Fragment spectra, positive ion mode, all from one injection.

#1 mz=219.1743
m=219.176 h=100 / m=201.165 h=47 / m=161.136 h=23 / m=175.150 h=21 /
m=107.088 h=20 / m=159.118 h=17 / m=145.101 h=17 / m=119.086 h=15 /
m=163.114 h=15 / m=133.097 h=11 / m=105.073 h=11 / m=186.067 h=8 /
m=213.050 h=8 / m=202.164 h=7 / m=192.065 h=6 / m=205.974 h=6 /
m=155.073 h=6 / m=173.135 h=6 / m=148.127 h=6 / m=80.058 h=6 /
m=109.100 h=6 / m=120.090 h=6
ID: Ion formula C15H23O+; adduct and structure open. Retention 5.1 min.

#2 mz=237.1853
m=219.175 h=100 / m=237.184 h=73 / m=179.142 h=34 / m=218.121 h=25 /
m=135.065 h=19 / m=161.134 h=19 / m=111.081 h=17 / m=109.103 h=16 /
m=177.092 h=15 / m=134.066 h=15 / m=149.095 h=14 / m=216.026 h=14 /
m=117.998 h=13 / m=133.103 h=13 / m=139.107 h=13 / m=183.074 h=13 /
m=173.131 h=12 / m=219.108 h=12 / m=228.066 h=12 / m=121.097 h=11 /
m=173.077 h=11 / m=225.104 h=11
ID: Mass differences fit H2O to 219.175. Small ions: 111.081 C7H11O+. Retention 5.1 min.

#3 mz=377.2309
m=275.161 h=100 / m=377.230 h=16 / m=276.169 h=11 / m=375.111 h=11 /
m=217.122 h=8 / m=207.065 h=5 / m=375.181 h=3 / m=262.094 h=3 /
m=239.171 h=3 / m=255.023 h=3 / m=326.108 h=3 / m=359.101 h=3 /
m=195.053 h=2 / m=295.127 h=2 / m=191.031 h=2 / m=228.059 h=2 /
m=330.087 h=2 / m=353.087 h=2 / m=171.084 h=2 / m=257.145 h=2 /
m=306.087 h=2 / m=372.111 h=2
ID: Ion formula probably C20H34NaO5+. Retention 5.1 min.
Annotated peaks: 377.230 precursor; 275.161 C15H24NaO3+

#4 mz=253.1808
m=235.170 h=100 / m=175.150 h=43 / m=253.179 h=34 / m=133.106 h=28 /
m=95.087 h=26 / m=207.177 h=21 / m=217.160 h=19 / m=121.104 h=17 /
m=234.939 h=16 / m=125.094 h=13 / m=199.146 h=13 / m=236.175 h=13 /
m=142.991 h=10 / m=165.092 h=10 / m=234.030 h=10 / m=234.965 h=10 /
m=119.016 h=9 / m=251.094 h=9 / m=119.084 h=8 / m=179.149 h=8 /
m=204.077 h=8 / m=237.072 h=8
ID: Ion formula C15H25O3+; adduct and structure open. Retention 5.0 min.

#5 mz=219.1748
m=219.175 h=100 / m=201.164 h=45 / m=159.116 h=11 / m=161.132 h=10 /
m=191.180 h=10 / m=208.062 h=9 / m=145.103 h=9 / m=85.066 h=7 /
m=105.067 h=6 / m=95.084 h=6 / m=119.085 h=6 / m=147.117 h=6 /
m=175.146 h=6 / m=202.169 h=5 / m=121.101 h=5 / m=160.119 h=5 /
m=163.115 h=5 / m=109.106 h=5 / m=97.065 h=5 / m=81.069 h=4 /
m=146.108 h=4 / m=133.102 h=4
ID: Ion formula C15H23O+; adduct and structure open. Retention 5.1 min.

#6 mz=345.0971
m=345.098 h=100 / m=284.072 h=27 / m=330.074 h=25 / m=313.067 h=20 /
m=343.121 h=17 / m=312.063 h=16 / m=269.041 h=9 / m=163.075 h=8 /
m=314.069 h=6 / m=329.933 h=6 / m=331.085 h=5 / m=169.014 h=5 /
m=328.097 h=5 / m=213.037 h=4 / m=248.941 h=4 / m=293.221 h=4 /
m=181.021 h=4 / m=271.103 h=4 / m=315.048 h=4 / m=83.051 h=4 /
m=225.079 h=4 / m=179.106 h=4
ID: Ion C18H17O7+, likely [M+H]+ of C18H16O7; structure open. Retention 5.0 min.

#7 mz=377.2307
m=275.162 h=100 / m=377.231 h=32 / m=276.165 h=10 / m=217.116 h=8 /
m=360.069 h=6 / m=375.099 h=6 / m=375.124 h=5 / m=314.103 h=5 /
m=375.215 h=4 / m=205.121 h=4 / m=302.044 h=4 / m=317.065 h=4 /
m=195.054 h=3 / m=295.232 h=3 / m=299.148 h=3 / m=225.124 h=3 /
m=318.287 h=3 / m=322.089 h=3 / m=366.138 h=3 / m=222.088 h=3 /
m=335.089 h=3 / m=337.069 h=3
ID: Ion formula probably C20H34NaO5+. Retention 5.1 min.
Annotated peaks: 377.231 precursor; 275.162 C15H24NaO3+

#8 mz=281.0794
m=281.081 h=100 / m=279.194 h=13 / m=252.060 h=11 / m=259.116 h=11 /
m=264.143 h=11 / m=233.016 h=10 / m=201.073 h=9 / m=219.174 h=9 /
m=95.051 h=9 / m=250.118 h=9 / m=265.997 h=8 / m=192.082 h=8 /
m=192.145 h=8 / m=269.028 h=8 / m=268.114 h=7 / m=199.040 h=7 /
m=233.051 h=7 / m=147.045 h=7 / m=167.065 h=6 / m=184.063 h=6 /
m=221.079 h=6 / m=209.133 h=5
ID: Ion formula probably C15H14NaO4+. Another ion of the same compound would help confirm this. Retention 5.1 min.

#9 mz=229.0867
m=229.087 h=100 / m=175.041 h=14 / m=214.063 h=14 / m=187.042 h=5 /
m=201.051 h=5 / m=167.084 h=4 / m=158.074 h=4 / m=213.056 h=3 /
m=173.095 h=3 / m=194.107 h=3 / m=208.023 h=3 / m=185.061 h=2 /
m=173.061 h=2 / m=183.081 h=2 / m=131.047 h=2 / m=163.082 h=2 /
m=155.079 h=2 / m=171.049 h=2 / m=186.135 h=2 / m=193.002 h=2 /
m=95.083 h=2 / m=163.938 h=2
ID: Ion formula C14H13O3+; adduct and structure open. Retention 5.0 min.

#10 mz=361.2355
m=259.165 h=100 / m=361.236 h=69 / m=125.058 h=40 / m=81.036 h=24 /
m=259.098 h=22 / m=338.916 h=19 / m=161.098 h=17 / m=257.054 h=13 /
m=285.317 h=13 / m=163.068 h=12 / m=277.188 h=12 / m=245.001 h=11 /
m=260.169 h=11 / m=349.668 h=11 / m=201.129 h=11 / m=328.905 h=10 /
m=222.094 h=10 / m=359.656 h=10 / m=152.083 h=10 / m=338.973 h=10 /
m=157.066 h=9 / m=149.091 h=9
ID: Ion formula probably C20H34NaO4+. Retention 5.1 min.

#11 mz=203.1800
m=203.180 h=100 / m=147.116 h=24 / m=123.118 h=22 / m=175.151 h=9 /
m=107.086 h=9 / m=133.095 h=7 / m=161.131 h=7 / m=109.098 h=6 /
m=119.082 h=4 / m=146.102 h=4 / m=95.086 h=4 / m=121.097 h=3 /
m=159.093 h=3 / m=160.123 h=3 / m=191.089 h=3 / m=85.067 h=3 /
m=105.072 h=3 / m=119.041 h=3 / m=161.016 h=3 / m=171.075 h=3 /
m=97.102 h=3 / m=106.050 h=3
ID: Ion formula C15H23+; adduct and structure open. Retention 5.0 min.

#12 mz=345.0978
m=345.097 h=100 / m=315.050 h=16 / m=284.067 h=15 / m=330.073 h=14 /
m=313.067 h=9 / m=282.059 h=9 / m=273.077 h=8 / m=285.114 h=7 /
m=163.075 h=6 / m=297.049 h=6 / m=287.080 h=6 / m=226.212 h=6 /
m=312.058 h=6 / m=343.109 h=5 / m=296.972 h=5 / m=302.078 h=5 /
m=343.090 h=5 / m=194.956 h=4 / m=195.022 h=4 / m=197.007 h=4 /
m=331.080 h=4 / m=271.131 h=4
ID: Ion formula C18H17O7+; adduct and structure open. Retention 5.1 min.

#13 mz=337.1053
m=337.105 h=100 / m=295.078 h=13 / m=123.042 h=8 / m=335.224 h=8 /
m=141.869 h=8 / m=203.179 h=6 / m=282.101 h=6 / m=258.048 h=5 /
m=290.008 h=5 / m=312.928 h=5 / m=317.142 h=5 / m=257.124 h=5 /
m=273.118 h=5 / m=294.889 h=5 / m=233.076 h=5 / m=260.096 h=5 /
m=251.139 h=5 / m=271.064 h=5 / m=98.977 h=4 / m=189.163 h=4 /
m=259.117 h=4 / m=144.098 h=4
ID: Ion formula probably C18H18NaO5+. Another ion of the same compound would help confirm this. Retention 5.0 min.

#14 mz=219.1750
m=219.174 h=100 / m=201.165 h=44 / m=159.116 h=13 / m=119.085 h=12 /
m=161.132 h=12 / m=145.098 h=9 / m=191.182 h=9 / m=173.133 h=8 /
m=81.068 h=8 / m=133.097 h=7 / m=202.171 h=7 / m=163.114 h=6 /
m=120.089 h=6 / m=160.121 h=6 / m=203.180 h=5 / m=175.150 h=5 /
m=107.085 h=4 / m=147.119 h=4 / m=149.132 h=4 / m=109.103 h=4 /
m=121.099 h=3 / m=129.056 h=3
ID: Ion formula C15H23O+; adduct and structure open. Retention 5.1 min.

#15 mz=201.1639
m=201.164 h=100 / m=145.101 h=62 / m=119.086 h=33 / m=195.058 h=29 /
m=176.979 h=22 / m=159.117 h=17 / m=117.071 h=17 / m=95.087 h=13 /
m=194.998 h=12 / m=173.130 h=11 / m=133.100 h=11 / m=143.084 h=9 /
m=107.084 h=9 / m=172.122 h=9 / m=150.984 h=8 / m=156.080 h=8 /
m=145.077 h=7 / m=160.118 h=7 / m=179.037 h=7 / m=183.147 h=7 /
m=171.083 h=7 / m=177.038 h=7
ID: Ion formula C15H21+; adduct and structure open. Retention 5.1 min.

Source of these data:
Source: Citrus sinensis
Acquired on: maXis 4G
Preparation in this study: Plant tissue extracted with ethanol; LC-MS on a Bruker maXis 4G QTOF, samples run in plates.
This injection: hlb disease rating: 4; material: Budwood; strain: Temple; genotype: rootstock: Cleopatra Mandarin
Study: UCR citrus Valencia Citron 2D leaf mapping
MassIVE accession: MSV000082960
